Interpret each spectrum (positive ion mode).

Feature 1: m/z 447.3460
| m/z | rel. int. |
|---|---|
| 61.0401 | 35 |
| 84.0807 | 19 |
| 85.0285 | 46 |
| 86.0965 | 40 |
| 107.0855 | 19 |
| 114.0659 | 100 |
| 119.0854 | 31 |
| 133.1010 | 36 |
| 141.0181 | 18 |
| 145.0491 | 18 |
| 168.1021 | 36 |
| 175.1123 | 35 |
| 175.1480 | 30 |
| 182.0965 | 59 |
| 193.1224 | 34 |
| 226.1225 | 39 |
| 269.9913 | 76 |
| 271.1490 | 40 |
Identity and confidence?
By mass alone: 133.1010 C10H13+, 119.0854 C9H11+, 114.0659 C4H8N3O+, 107.0855 C8H11+, 86.0965 C5H12N+, 85.0285 C4H5O2+, 84.0807 C5H10N+. Often a marker: 86.0965 (leucine or isoleucine immonium), 84.0807 (lysine or pipecolate immonium); isomers are possible. RT = 2.4 min

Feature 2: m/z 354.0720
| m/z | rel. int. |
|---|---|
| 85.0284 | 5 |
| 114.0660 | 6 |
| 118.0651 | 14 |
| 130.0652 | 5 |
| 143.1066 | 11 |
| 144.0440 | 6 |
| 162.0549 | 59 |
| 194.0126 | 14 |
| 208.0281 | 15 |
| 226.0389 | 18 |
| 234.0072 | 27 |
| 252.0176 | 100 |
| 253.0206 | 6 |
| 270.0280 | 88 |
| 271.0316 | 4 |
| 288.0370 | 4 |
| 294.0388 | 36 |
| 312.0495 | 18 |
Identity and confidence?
By mass alone: 143.1066 C8H15O2+, 130.0652 C9H8N+, 118.0651 C8H8N+, 114.0660 C4H8N3O+. Tentative formulas, best first: C9H18N5O6P2+ (97% of fragment height). RT = 2.4 min

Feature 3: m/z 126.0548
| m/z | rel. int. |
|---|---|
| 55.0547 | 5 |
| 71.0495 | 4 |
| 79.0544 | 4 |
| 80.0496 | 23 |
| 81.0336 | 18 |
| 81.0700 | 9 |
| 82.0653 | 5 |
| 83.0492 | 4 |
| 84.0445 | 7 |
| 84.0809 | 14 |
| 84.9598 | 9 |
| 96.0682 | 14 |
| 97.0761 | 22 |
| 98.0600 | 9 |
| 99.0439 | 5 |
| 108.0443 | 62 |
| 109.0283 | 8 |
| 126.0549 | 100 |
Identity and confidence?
C6H8NO2+; most likely C6H7NO2 as [M+H]+. No structure assigned. Estimated probability 0.87. RT = 2.5 min.
Peaks:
55.0547 = C4H7+
71.0495 = C4H7O+
80.0496 = C5H6N+
81.0336 = C5H5O+
82.0653 = C5H8N+
83.0492 = C5H7O+
84.0445 = C4H6NO+
98.0600 = C5H8NO+
99.0439 = C5H7O2+
108.0443 = C6H6NO+
109.0283 = C6H5O2+
126.0549 = C6H8NO2+ (precursor)

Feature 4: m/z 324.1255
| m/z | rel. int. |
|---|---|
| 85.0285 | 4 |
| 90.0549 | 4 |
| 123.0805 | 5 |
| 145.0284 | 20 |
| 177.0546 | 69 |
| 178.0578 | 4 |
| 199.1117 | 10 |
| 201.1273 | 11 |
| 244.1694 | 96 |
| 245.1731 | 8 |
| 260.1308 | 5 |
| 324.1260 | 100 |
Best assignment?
Tentative composition C16H22NO4S+. Estimated probability 0.59. RT = 2.5 min.
Peaks:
85.0285 = C4H5O2+
90.0549 = C3H8NO2+
123.0805 = C8H11O+
145.0284 = C9H5O2+
177.0546 = C10H9O3+
199.1117 = C14H15O+
201.1273 = C14H17O+
244.1694 = C16H22NO+
324.1260 = C16H22NO4S+ (precursor)

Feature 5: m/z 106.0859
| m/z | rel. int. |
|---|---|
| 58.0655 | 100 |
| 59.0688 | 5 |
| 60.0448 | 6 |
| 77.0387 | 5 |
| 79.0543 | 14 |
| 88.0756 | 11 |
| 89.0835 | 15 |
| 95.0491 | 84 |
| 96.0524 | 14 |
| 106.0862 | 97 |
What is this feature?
C4H12NO2+; most likely C4H11NO2 as [M+H]+. No structure assigned. Estimated probability 0.85. RT = 2.5 min.
Peaks:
58.0655 = C3H8N+
60.0448 = C2H6NO+
88.0756 = C4H10NO+
106.0862 = C4H12NO2+ (precursor)

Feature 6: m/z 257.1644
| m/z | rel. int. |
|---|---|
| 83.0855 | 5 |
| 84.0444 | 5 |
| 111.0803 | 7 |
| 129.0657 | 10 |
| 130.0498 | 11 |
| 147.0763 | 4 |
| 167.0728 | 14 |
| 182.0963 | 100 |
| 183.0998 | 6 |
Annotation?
[M+H]+ of C16H20N2O; a weak lead is N-methyl-2-(1-phenyl-1-pyridin-2-ylethoxy)ethanamine, CNCCOC(C)(c1ccccc1)c1ccccn1 or something close to it. Estimated probability 0.51. RT = 2.7 min.
Ranked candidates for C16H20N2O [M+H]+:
N-methyl-2-(1-phenyl-1-pyridin-2-ylethoxy)ethanamine, CNCCOC(C)(c1ccccc1)c1ccccn1, p=0.30
CC(OCCCN)(c1ccccc1)c1ccccn1 (in silico), p=0.03
not listed, p=0.67
Peaks:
83.0855 = C6H11+
84.0444 = C4H6NO+
111.0803 = C7H11O+
167.0728 = C12H9N+•
182.0963 = C13H12N+

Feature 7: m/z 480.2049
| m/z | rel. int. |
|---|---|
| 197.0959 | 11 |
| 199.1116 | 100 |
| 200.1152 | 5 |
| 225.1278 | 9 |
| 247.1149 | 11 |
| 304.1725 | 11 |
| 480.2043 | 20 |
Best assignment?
Losses from the precursor: C6H8O6 to 304.1725. Tentative formulas, best first: C24H34NO7S+ (91% of fragment height). RT = 2.7 min

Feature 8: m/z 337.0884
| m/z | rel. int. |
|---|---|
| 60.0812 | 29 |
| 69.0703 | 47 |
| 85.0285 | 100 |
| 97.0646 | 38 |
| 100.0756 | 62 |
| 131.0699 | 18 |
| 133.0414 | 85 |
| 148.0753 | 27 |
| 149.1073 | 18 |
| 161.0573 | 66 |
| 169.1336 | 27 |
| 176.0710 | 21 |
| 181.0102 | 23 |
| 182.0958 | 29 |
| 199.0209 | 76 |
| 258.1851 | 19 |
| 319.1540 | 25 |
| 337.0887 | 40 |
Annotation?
Tentative composition C14H18NaO8+. This spectrum alone may not be enough to confirm it. Estimated probability 0.50. RT = 2.7 min.
Peaks:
69.0703 = C5H9+
85.0285 = C4H5O2+
97.0646 = C6H9O+
131.0699 = C6H11O3+
161.0573 = C8H10NaO2+
181.0102 = C6H6NaO5+
199.0209 = C6H8NaO6+
337.0887 = C14H18NaO8+ (precursor)

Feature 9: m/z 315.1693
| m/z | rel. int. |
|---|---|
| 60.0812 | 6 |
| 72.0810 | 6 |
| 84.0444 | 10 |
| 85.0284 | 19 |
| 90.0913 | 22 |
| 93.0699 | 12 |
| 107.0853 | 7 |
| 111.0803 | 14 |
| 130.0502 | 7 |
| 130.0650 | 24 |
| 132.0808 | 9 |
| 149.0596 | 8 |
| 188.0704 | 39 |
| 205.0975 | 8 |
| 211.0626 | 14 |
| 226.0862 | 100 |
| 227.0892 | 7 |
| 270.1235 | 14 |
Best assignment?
C18H23N2O3+; most likely C18H22N2O3 as [M+H]+. No structure assigned. Estimated probability 0.83. RT = 2.7 min.
Peaks:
60.0812 = C3H10N+
72.0810 = C4H10N+
84.0444 = C4H6NO+
85.0284 = C4H5O2+
90.0913 = C4H12NO+
93.0699 = C7H9+
107.0853 = C8H11+
111.0803 = C7H11O+
130.0502 = C5H8NO3+
130.0650 = C9H8N+
132.0808 = C9H10N+
149.0596 = C9H9O2+
188.0704 = C11H10NO2+
205.0975 = C11H13N2O2+
211.0626 = C13H9NO2+•
226.0862 = C14H12NO2+
270.1235 = C17H18O3+•

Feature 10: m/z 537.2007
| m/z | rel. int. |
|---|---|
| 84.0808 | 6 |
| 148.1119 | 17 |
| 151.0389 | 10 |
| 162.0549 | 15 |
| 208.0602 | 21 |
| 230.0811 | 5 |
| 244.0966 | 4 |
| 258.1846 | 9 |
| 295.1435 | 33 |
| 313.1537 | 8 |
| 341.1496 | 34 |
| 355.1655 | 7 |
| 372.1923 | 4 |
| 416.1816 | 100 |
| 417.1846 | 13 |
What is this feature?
By mass alone: 148.1119 C10H14N+, 84.0808 C5H10N+. RT = 2.8 min

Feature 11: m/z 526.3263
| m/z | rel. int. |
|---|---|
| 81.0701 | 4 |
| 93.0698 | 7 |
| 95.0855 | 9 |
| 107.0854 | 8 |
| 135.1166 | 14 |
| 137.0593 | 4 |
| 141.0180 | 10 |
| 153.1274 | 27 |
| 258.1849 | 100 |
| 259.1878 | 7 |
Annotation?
By mass alone: 153.1274 C10H17O+, 135.1166 C10H15+, 107.0854 C8H11+, 95.0855 C7H11+, 93.0698 C7H9+. Tentative formulas, best first: C30H44N3O5+ (94% of fragment height). RT = 2.8 min

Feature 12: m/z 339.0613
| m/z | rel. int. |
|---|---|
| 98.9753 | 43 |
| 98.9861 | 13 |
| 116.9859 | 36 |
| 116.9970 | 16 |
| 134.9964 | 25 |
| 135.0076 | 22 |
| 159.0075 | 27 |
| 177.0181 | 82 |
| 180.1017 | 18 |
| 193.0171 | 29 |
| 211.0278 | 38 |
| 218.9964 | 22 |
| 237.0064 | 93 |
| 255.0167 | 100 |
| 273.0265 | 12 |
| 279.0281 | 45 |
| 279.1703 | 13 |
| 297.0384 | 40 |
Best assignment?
Tentative formulas, best first: C9H17N4O6P2+ (92% of fragment height). RT = 2.8 min

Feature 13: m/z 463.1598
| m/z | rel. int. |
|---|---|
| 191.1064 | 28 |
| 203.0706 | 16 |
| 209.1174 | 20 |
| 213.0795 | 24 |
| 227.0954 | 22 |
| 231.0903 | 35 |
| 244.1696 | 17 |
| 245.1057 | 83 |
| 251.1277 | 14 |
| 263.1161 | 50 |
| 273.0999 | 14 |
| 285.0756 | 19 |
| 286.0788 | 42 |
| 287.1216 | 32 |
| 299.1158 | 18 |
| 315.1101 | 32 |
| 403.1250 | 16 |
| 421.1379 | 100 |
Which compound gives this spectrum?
Not annotated. RT = 2.8 min

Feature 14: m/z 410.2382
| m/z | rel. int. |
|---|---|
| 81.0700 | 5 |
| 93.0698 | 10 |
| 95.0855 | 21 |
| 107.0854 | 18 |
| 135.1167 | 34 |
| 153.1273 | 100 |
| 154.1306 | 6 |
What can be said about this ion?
Tentative formulas, best first: C18H36NO9+ (87% of fragment height). The first would be C18H32O9 as [M+NH4]+. Assuming C18H36NO9+: fragment formulas: 153.1273 C10H17O+, 135.1167 C10H15+, 107.0854 C8H11+, 95.0855 C7H11+, 93.0698 C7H9+, 81.0700 C6H9+. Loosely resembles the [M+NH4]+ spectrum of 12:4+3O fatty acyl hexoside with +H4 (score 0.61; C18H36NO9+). RT = 2.9 min

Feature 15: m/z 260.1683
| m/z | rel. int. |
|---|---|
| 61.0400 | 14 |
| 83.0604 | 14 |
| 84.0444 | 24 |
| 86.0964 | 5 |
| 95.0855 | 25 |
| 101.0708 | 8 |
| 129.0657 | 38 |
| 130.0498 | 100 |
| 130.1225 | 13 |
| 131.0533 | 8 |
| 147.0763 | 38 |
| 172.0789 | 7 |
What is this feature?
[M+H]+ of C12H22N2O4; a weak lead is 4-methylhexanoylglutamine, CCC(C)CCC(=O)NC(CCC(N)=O)C(=O)O or something close to it. The selected precursor is its M+1 isotope peak. Estimated probability 0.52. RT = 2.9 min

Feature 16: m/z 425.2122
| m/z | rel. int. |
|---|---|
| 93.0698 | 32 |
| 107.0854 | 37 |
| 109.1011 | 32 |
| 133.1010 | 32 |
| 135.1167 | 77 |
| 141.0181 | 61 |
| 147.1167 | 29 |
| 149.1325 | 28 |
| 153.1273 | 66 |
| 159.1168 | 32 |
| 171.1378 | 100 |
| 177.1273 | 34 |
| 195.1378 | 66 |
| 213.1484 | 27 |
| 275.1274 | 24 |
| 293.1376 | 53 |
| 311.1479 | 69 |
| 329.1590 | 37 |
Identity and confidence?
Tentative formulas, best first: C17H33N2O10+ (100% of fragment height). Assuming C17H33N2O10+: fragments: 329.1590 C16H25O7+, 311.1479 C16H23O6+, 293.1376 C16H21O5+, 275.1274 C16H19O4+, 213.1484 C12H21O3+, 195.1378 C12H19O2+, 177.1273 C12H17O+, 171.1378 C10H19O2+, 159.1168 C12H15+, 153.1273 C10H17O+, 149.1325 C11H17+, 147.1167 C11H15+, 141.0181 C6H5O4+, 135.1167 C10H15+, 133.1010 C10H13+, 109.1011 C8H13+, 107.0854 C8H11+, 93.0698 C7H9+. RT = 2.9 min

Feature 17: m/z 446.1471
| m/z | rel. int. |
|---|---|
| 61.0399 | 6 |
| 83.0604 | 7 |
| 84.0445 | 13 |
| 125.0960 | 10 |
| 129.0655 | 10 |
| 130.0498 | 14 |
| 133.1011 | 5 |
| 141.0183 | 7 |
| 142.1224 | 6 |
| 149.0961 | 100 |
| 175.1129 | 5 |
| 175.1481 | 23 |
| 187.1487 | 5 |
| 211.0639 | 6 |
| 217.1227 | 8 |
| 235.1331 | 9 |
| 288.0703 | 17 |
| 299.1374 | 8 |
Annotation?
By mass alone: 149.0961 C10H13O+, 141.0183 C6H5O4+, 133.1011 C10H13+, 130.0498 C5H8NO3+, 129.0655 C5H9N2O2+, 125.0960 C8H13O+, 84.0445 C4H6NO+, 83.0604 C4H7N2+. Tentative formulas, best first: C22H25ClN3O5+ (100% of fragment height); C21H25N3O6P+ (96% of fragment height). RT = 3.0 min

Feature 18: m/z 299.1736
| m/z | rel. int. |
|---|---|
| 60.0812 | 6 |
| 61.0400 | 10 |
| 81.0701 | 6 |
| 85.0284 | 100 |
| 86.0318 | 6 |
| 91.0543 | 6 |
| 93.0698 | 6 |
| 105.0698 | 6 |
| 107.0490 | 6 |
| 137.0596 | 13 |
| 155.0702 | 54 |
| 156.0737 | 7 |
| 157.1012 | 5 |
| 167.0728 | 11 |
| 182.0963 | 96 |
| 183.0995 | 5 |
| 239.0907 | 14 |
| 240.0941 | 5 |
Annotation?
By mass alone: 105.0698 C8H9+, 93.0698 C7H9+, 91.0543 C7H7+, 85.0284 C4H5O2+, 81.0701 C6H9+, 60.0812 C3H10N+. Often a marker: 85.0284 (the acylcarnitine marker); isomers are possible. RT = 3.0 min

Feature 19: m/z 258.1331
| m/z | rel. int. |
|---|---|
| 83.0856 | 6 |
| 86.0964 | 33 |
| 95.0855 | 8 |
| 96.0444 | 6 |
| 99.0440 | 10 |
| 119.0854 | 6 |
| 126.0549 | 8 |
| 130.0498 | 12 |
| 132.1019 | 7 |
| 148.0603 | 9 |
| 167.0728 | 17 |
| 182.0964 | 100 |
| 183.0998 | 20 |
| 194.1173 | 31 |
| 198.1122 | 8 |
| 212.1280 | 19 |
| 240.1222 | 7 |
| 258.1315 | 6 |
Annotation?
Tentative composition C12H20NO5+. RT = 3.0 min

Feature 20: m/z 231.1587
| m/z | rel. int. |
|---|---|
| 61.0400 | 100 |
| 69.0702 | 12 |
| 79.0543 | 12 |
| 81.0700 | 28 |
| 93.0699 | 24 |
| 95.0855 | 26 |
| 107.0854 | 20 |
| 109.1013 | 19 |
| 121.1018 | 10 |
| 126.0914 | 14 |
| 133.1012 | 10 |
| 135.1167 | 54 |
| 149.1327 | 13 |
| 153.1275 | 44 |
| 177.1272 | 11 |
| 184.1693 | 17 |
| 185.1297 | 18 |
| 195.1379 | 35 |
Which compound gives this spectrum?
C12H23O4+; most likely C12H22O4 as [M+H]+. No structure assigned. Estimated probability 0.94. RT = 3.1 min.
Peaks:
69.0702 = C5H9+
79.0543 = C6H7+
81.0700 = C6H9+
93.0699 = C7H9+
95.0855 = C7H11+
107.0854 = C8H11+
109.1013 = C8H13+
121.1018 = C9H13+
133.1012 = C10H13+
135.1167 = C10H15+
149.1327 = C11H17+
153.1275 = C10H17O+
177.1272 = C12H17O+
195.1379 = C12H19O2+

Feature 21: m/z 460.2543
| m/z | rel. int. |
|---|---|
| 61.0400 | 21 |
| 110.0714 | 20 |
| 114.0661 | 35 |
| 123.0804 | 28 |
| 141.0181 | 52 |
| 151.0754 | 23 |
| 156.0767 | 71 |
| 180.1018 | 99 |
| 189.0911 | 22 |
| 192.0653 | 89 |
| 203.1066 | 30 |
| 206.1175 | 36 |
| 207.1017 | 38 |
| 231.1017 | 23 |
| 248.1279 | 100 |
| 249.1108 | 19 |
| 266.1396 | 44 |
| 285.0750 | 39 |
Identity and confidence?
By mass alone: 156.0767 C6H10N3O2+, 123.0804 C8H11O+, 114.0661 C4H8N3O+. Tentative formulas, best first: C23H34N5O5+ (97% of fragment height). RT = 3.1 min

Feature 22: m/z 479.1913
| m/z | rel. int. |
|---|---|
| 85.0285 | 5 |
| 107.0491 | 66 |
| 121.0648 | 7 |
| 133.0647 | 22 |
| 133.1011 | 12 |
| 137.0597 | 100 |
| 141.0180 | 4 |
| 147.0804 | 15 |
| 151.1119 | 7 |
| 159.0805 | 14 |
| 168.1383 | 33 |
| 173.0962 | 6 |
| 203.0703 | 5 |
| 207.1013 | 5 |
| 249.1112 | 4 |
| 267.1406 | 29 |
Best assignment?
C24H31O10+; most likely C24H30O10 as [M+H]+. No structure assigned. A better scan would help confirm this. Estimated probability 0.84. RT = 3.1 min.
Peaks:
85.0285 = C4H5O2+
107.0491 = C7H7O+
121.0648 = C8H9O+
133.0647 = C9H9O+
133.1011 = C10H13+
137.0597 = C8H9O2+
141.0180 = C6H5O4+
147.0804 = C10H11O+
151.1119 = C10H15O+
159.0805 = C11H11O+
173.0962 = C12H13O+
203.0703 = C12H11O3+
207.1013 = C12H15O3+
249.1112 = C14H17O4+

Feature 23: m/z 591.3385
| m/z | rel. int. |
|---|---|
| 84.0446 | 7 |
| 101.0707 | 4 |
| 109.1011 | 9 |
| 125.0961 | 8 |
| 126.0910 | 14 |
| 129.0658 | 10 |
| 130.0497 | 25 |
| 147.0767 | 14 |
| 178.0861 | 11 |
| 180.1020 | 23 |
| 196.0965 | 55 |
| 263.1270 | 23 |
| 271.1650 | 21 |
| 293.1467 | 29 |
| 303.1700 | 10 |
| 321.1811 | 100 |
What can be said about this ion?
By mass alone: 147.0767 C5H11N2O3+, 130.0497 C5H8NO3+, 129.0658 C5H9N2O2+, 125.0961 C8H13O+, 109.1011 C8H13+, 84.0446 C4H6NO+. Tentative formulas, best first: C30H47N4O8+ (98% of fragment height). RT = 3.2 min

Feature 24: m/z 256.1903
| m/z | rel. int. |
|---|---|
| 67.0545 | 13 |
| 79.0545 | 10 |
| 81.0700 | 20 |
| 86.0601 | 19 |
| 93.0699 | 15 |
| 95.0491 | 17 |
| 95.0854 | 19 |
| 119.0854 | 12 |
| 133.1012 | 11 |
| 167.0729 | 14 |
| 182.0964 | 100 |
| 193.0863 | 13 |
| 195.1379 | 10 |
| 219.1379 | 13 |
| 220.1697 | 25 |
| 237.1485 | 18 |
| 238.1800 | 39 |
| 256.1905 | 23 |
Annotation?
Tentative composition C14H26NO3+. Estimated probability 0.83. RT = 3.2 min.
Peaks:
67.0545 = C5H7+
79.0545 = C6H7+
81.0700 = C6H9+
86.0601 = C4H8NO+
93.0699 = C7H9+
95.0491 = C6H7O+
95.0854 = C7H11+
119.0854 = C9H11+
133.1012 = C10H13+
195.1379 = C12H19O2+
220.1697 = C14H22NO+
238.1800 = C14H24NO2+
256.1905 = C14H26NO3+ (precursor)

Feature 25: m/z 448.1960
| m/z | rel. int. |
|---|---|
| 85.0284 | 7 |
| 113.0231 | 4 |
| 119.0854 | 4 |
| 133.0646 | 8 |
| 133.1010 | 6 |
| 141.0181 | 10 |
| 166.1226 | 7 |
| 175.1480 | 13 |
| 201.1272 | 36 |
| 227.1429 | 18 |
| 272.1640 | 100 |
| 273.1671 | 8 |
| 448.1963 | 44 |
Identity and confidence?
C23H30NO8+; most likely C23H29NO8 as [M+H]+. No structure assigned. Estimated probability 0.89. RT = 3.3 min.
Peaks:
85.0284 = C4H5O2+
113.0231 = C5H5O3+
119.0854 = C9H11+
133.0646 = C9H9O+
133.1010 = C10H13+
141.0181 = C6H5O4+
166.1226 = C10H16NO+
175.1480 = C13H19+
201.1272 = C14H17O+
227.1429 = C16H19O+
272.1640 = C17H22NO2+
448.1963 = C23H30NO8+ (precursor)

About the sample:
Species: Homo sapiens
Mass spectrometer: Q Exactive
Sample metadata: material: urine; clinical group: type 1 diabetes, overweight; method: C18 RP-UHPLC, positive mode, Q Exactive
Title: IIN - Seed Urine Data
